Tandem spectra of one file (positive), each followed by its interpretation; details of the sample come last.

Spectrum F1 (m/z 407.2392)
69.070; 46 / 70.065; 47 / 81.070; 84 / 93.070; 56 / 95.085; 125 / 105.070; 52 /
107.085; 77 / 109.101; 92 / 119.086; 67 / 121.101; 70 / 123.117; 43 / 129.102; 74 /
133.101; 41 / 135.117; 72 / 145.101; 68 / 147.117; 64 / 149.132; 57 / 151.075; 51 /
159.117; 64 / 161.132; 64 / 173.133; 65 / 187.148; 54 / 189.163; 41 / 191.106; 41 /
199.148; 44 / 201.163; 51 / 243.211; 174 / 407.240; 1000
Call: Low-mass fragments fit 173.133 C13H17+, 161.132 C12H17+, 159.117 C12H15+, 149.132 C11H17+, 147.117 C11H15+, 145.101 C11H13+, 135.117 C10H15+, 133.101 C10H13+, 123.117 C9H15+, 119.086 C9H11+, 109.101 C8H13+, 107.085 C8H11+, 105.070 C8H9+, 95.085 C7H11+, 93.070 C7H9+, 81.070 C6H9+, 70.065 C4H8N+, 69.070 C5H9+. Often a marker: 70.065 (proline immonium); isomers are possible. No formula scored well. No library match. Retention 4.9 min.

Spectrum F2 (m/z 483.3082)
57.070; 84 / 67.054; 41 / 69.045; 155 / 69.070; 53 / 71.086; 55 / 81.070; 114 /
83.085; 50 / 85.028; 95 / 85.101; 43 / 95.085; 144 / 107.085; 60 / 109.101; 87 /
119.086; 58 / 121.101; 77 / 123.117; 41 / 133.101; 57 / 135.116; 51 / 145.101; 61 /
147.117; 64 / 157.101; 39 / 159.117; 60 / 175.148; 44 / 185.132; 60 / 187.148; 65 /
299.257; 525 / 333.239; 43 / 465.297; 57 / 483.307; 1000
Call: Ion formula probably C28H44NaO5+. This scan alone may not settle the call. Retention 4.9 min.
Peak formulas, by exact mass: 57.070 = C4H9+; 67.054 = C5H7+; 69.070 = C5H9+; 71.086 = C5H11+; 81.070 = C6H9+; 83.085 = C6H11+; 85.028 = C4H5O2+; 85.101 = C6H13+; 95.085 = C7H11+; 107.085 = C8H11+; 109.101 = C8H13+; 119.086 = C9H11+; 123.117 = C9H15+; 133.101 = C10H13+; 135.116 = C10H15+; 145.101 = C11H13+; 147.117 = C11H15+; 157.101 = C12H13+; 159.117 = C12H15+; 175.148 = C13H19+; 185.132 = C14H17+; 187.148 = C14H19+; 299.257 = C18H35O3+; 333.239 = C19H34NaO3+; 465.297 = C28H42NaO4+ (loss of H2O); 483.307 = precursor

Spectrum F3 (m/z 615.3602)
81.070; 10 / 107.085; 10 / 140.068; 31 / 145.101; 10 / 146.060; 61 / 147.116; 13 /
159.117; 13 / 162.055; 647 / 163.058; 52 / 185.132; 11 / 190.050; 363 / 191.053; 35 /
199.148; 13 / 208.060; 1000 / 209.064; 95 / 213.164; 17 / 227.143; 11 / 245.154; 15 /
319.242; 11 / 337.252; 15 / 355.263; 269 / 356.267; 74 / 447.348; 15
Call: Ion formula probably C34H51N2O8+. Class: Steroids and steroid derivatives. Retention 4.8 min.
Peak formulas, by exact mass: 146.060 = C9H8NO+; 162.055 = C9H8NO2+; 190.050 = C10H8NO3+; 208.060 = C10H10NO4+; 355.263 = C24H35O2+

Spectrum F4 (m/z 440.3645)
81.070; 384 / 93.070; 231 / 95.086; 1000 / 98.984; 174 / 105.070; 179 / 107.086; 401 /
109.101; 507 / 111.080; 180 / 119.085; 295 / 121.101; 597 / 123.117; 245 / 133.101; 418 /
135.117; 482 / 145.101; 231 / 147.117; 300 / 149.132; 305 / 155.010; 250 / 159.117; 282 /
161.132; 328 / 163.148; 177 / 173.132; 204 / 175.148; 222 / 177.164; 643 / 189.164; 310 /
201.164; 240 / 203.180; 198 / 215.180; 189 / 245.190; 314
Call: Low-mass fragments fit 173.132 C13H17+, 163.148 C12H19+, 161.132 C12H17+, 159.117 C12H15+, 149.132 C11H17+, 147.117 C11H15+, 145.101 C11H13+, 135.117 C10H15+, 133.101 C10H13+, 123.117 C9H15+, 119.085 C9H11+, 109.101 C8H13+, 107.086 C8H11+, 105.070 C8H9+, 95.086 C7H11+, 93.070 C7H9+, 81.070 C6H9+. No formula scored well. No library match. Retention 4.8 min.

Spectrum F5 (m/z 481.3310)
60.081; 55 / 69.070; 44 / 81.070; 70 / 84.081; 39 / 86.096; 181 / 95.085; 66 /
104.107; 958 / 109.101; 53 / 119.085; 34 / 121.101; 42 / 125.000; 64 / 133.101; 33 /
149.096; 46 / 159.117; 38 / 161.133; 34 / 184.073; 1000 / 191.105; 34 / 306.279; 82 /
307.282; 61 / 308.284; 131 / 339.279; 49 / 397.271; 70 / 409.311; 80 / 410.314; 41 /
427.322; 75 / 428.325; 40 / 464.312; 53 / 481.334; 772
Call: Low-mass fragments fit 109.101 C8H13+, 104.107 C5H14NO+, 95.085 C7H11+, 86.096 C5H12N+, 81.070 C6H9+, 60.081 C3H10N+. Often a marker: 104.107 (choline); isomers are possible. No formula scored well. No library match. Retention 5.0 min.

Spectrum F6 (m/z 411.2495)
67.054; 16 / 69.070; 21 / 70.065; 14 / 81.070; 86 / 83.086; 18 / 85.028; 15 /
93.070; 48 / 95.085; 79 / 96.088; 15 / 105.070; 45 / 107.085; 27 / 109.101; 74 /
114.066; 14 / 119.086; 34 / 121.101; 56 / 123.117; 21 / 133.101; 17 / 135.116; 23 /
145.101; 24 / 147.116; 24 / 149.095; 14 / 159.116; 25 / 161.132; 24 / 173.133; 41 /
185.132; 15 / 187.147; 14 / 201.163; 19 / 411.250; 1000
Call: Low-mass fragments fit 173.133 C13H17+, 161.132 C12H17+, 135.116 C10H15+, 133.101 C10H13+, 123.117 C9H15+, 119.086 C9H11+, 109.101 C8H13+, 107.085 C8H11+, 105.070 C8H9+, 95.085 C7H11+, 93.070 C7H9+, 83.086 C6H11+, 81.070 C6H9+, 70.065 C4H8N+, 69.070 C5H9+, 67.054 C5H7+. Often a marker: 70.065 (proline immonium); isomers are possible. Tentative formulas, best first: C21H35N2O6+ (score 0.13, explains 100%). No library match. Retention 4.8 min.

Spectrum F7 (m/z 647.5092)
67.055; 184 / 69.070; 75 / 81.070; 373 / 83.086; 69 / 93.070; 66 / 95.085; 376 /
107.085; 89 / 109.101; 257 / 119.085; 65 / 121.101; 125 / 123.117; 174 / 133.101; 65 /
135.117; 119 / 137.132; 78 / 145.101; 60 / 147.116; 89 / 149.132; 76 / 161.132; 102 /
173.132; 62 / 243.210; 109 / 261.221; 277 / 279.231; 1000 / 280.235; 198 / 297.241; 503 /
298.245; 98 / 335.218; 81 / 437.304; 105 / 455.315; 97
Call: Ion formula probably C36H71O9+. Another ion of the same compound would help confirm this. Retention 4.9 min.
Peak formulas, by exact mass: 67.055 = C5H7+; 69.070 = C5H9+; 81.070 = C6H9+; 83.086 = C6H11+; 93.070 = C7H9+; 95.085 = C7H11+; 107.085 = C8H11+; 109.101 = C8H13+; 119.085 = C9H11+; 123.117 = C9H15+; 133.101 = C10H13+; 135.117 = C10H15+; 137.132 = C10H17+; 145.101 = C11H13+; 147.116 = C11H15+; 149.132 = C11H17+; 161.132 = C12H17+; 173.132 = C13H17+; 243.210 = C18H27+; 261.221 = C18H29O+; 279.231 = C18H31O2+; 297.241 = C18H33O3+

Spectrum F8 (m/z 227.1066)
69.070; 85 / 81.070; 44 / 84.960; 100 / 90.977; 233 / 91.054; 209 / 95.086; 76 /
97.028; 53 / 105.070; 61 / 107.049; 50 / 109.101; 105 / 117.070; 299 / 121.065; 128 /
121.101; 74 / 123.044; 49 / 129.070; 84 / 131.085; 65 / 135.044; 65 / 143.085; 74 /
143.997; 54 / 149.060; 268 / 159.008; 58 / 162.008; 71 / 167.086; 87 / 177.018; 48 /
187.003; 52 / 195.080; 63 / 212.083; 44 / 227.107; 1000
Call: [M+H]+ of C15H14O2; best candidate, uncertain: Pinosylvin methyl ether, COc1cc(O)cc(C=Cc2ccccc2)c1. Retention 4.8 min.
Peak formulas, by exact mass: 69.070 = C5H9+; 81.070 = C6H9+; 91.054 = C7H7+; 95.086 = C7H11+; 97.028 = C5H5O2+; 105.070 = C8H9+; 107.049 = C7H7O+; 117.070 = C9H9+; 121.065 = C8H9O+; 123.044 = C7H7O2+; 129.070 = C10H9+ (loss of C5H6O2); 131.085 = C10H11+ (loss of C5H4O2); 135.044 = C8H7O2+ (loss of C7H8); 143.085 = C11H11+ (loss of C4H4O2); 149.060 = C9H9O2+ (loss of C6H6); 167.086 = C13H11+ (loss of C2H4O2); 195.080 = C14H11O+ (loss of CH4O); 227.107 = precursor
Possible structures for C15H14O2 [M+H]+ (probability): 59% Pinosylvin methyl ether, COc1cc(O)cc(C=Cc2ccccc2)c1; 4% C=C1C(OC)=CC(=O)C1C=Cc1ccccc1; 3% 5-methoxy-2-[(E)-2-phenylethenyl]phenol, COc1ccc(C=Cc2ccccc2)c(O)c1; 34% none of these

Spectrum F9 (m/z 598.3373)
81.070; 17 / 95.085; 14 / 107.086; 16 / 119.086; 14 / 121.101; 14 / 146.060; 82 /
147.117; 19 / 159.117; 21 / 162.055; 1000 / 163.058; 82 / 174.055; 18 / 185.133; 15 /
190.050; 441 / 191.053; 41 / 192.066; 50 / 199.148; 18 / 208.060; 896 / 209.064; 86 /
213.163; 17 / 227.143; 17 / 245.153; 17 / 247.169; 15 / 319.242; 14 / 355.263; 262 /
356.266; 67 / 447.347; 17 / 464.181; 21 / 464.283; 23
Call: No formula scored well. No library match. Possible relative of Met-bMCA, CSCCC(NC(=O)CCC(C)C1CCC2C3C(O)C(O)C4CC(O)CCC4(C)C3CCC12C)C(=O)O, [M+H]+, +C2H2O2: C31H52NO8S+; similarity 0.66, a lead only. Retention 4.8 min.

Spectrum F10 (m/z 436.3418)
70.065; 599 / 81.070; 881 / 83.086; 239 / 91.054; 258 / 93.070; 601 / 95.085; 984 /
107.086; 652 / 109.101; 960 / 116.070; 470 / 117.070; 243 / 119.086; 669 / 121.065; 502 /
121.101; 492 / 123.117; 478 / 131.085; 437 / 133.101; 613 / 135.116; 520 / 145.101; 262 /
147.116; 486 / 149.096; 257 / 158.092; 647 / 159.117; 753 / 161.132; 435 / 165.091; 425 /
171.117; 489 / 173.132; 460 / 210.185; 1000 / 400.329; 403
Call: Composition C26H46NO4+; not identified further. Retention 5.0 min.
Peak formulas, by exact mass: 70.065 = C4H8N+; 81.070 = C6H9+; 83.086 = C6H11+; 91.054 = C7H7+; 93.070 = C7H9+; 95.085 = C7H11+; 107.086 = C8H11+; 109.101 = C8H13+; 116.070 = C5H10NO2+; 117.070 = C9H9+; 119.086 = C9H11+; 121.065 = C8H9O+; 123.117 = C9H15+; 131.085 = C10H11+; 133.101 = C10H13+; 135.116 = C10H15+; 145.101 = C11H13+; 147.116 = C11H15+; 149.096 = C10H13O+; 159.117 = C12H15+; 161.132 = C12H17+; 165.091 = C10H13O2+; 171.117 = C13H15+; 173.132 = C13H17+; 210.185 = C13H24NO+
Possible structures for C26H42O4 [M+NH4]+ (probability): 30% Maxacalcitol, C=C1C(=CC=C2CCCC3(C)C2CCC3C(C)OCCC(C)(C)O)CC(O)CC1O; 70% none of these

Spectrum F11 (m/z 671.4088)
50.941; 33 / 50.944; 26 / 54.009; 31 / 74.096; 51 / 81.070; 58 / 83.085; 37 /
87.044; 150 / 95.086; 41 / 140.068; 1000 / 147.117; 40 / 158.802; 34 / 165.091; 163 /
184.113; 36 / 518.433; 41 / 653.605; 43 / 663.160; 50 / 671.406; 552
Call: Low-mass fragments fit 87.044 C4H7O2+, 81.070 C6H9+, 74.096 C4H12N+. No formula scored well. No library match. Retention 4.9 min.

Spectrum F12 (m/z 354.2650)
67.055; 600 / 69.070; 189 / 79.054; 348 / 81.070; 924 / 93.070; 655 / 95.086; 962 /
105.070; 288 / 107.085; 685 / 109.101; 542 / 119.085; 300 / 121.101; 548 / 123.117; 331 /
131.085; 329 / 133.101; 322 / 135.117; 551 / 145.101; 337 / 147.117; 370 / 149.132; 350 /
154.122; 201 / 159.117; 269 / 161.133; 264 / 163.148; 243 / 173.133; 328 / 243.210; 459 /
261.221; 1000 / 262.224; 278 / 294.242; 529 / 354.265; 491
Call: Ion formula probably C20H36NO4+. Retention 4.9 min.
Peak formulas, by exact mass: 67.055 = C5H7+; 69.070 = C5H9+; 79.054 = C6H7+; 81.070 = C6H9+; 93.070 = C7H9+; 95.086 = C7H11+; 105.070 = C8H9+; 107.085 = C8H11+; 109.101 = C8H13+; 119.085 = C9H11+; 123.117 = C9H15+; 131.085 = C10H11+; 133.101 = C10H13+; 135.117 = C10H15+; 145.101 = C11H13+; 147.117 = C11H15+; 149.132 = C11H17+; 154.122 = C9H16NO+; 159.117 = C12H15+; 161.133 = C12H17+; 163.148 = C12H19+; 173.133 = C13H17+; 243.210 = C18H27+; 261.221 = C18H29O+ (loss of C2H7NO3); 294.242 = C18H32NO2+ (loss of C2H4O2); 354.265 = precursor

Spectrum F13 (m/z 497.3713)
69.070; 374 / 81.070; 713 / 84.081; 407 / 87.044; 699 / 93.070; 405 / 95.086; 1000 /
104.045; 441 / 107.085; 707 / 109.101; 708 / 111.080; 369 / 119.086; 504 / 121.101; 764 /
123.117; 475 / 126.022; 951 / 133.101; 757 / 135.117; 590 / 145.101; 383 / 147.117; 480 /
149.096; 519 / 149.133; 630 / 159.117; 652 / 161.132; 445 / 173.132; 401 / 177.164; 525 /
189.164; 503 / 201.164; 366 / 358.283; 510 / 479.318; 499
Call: Low-mass fragments fit 173.132 C13H17+, 161.132 C12H17+, 159.117 C12H15+, 149.133 C11H17+, 147.117 C11H15+, 145.101 C11H13+, 135.117 C10H15+, 133.101 C10H13+, 123.117 C9H15+, 119.086 C9H11+, 109.101 C8H13+, 107.085 C8H11+, 95.086 C7H11+, 93.070 C7H9+, 87.044 C4H7O2+, 84.081 C5H10N+, 81.070 C6H9+, 69.070 C5H9+. Often a marker: 84.081 (lysine or pipecolate immonium); isomers are possible. Tentative formulas, best first: C31H49N2O3+ (score 0.09, explains 91%). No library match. Retention 4.9 min.

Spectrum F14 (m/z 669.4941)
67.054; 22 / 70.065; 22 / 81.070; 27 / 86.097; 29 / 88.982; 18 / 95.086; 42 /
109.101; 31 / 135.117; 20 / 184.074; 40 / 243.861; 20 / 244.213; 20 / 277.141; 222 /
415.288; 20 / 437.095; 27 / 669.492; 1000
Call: Low-mass fragments fit 135.117 C10H15+, 109.101 C8H13+, 95.086 C7H11+, 86.097 C5H12N+, 81.070 C6H9+, 70.065 C4H8N+, 67.054 C5H7+. No formula scored well. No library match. Retention 5.0 min.

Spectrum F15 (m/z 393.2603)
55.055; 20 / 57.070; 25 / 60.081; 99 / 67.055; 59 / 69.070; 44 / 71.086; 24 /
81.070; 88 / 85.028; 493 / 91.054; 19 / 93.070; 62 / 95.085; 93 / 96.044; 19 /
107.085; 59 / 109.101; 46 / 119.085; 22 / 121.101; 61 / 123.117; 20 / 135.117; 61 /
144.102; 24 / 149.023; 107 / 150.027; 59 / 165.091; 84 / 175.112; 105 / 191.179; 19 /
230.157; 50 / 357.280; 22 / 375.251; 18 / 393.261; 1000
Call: Ion C21H38NaO5+, likely [M+Na]+ of C21H38O5; structure open. This scan alone may not settle the call. Retention 4.9 min.
Peak formulas, by exact mass: 55.055 = C4H7+; 57.070 = C4H9+; 67.055 = C5H7+; 69.070 = C5H9+; 71.086 = C5H11+; 81.070 = C6H9+; 85.028 = C4H5O2+; 93.070 = C7H9+; 95.085 = C7H11+; 107.085 = C8H11+; 109.101 = C8H13+; 119.085 = C9H11+; 123.117 = C9H15+; 135.117 = C10H15+; 165.091 = C10H13O2+; 175.112 = C12H15O+; 393.261 = precursor

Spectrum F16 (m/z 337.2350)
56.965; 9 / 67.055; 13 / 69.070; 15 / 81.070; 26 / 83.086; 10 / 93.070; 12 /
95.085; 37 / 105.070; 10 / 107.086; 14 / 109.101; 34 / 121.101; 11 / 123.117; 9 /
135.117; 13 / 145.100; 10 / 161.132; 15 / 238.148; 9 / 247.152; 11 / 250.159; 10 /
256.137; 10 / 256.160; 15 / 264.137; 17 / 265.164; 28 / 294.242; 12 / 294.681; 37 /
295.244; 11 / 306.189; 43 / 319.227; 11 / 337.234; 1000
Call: Low-mass fragments fit 161.132 C12H17+, 135.117 C10H15+, 123.117 C9H15+, 109.101 C8H13+, 107.086 C8H11+, 105.070 C8H9+, 95.085 C7H11+, 93.070 C7H9+, 83.086 C6H11+, 81.070 C6H9+, 69.070 C5H9+, 67.055 C5H7+. No formula scored well. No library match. Retention 4.8 min.

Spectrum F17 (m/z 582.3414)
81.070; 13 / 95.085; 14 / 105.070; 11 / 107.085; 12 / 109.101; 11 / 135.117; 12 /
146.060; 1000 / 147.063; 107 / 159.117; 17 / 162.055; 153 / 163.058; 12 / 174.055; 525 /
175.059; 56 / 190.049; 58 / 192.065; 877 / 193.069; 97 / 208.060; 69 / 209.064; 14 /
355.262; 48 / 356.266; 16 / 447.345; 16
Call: Ion C34H48NO7+, likely [M+H]+ of C34H47NO7; structure open. This scan alone may not settle the call. Retention 4.9 min.
Peak formulas, by exact mass: 146.060 = C9H8NO+; 162.055 = C9H8NO2+; 174.055 = C10H8NO2+; 190.049 = C10H8NO3+; 192.065 = C10H10NO3+; 208.060 = C10H10NO4+; 355.262 = C24H35O2+
Possible structures for C34H47NO7 [M+H]+ (probability): 15% CC(CCC(=O)O)C1CCC2C3C(O)CC4CC(OC(=O)CC5C(=O)Nc6ccccc65)CCC4(C)C3CC(O)C12C (in silico); 85% none of these

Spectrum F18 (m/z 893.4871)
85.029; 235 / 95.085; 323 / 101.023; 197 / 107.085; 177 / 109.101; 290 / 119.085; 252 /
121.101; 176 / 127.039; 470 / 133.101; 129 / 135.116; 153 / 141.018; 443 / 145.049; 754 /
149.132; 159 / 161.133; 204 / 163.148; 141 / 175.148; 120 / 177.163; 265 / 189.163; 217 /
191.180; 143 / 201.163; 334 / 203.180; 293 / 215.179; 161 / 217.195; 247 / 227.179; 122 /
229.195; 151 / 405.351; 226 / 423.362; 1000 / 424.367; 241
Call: Ion formula probably C47H73O16+. Retention 4.8 min.
Peak formulas, by exact mass: 85.029 = C4H5O2+; 95.085 = C7H11+; 101.023 = C4H5O3+; 107.085 = C8H11+; 109.101 = C8H13+; 119.085 = C9H11+; 127.039 = C6H7O3+; 133.101 = C10H13+; 135.116 = C10H15+; 141.018 = C6H5O4+; 145.049 = C6H9O4+; 149.132 = C11H17+; 161.133 = C12H17+; 163.148 = C12H19+; 175.148 = C13H19+; 177.163 = C13H21+; 189.163 = C14H21+; 191.180 = C14H23+; 201.163 = C15H21+; 203.180 = C15H23+; 215.179 = C16H23+; 217.195 = C16H25+; 227.179 = C17H23+; 229.195 = C17H25+; 405.351 = C30H45+; 423.362 = C30H47O+

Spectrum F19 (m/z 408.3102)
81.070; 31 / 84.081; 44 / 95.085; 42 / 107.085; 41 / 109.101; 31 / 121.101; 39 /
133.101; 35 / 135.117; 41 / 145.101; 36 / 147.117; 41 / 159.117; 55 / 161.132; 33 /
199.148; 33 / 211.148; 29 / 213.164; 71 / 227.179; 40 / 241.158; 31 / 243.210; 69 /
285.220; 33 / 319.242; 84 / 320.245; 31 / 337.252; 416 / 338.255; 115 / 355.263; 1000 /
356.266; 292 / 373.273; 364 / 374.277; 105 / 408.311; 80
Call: Tentatively 7alpha-hydroxy-3-oxo-5beta-cholan-24-oate, CC(CCC(=O)O)C1CCC2C3C(O)CC4CC(=O)CCC4(C)C3CCC12C or a related isomer (C24H38O4, [M+NH4]+). Class: Steroids and steroid derivatives. Retention 5.0 min.
Peak formulas, by exact mass: 95.085 = C7H11+; 107.085 = C8H11+; 135.117 = C10H15+; 147.117 = C11H15+; 159.117 = C12H15+; 213.164 = C16H21+; 243.210 = C18H27+; 319.242 = C24H31+ (loss of H11NO4); 337.252 = C24H33O+ (loss of H9NO3); 355.263 = C24H35O2+ (loss of 2 H2O + NH3); 373.273 = C24H37O3+ (loss of H2O + NH3); 408.311 = precursor
Possible structures for C24H38O4 [M+NH4]+ (probability): 41% 7alpha-hydroxy-3-oxo-5beta-cholan-24-oate, CC(CCC(=O)O)C1CCC2C3C(O)CC4CC(=O)CCC4(C)C3CCC12C; 24% 12alpha-hydroxy-3-oxo-5beta-cholan-24-oate, CC(CCC(=O)O)C1CCC2C3CCC4CC(=O)CCC4(C)C3CC(O)C12C; 6% 3beta-Hydroxy-11-oxo-5beta-cholan-24-oic Acid, CC(CCC(=O)O)C1CCC2C3CCC4CC(O)CCC4(C)C3C(=O)CC12C; 5% CC(CCC(=O)O)C1CCC2C3CC(=O)C4CC(O)CCC4(C)C3CCC12C; 24% none of these

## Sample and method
Source: Mus musculus
MS platform: Q Exactive
Preparation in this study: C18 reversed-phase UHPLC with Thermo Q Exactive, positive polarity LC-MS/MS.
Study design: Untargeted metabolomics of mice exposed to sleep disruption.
Strain: C57BL/6N
Method: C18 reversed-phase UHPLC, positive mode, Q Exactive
Treatment: sleep disruption (group not specified)
Project: ONR MouseStudy
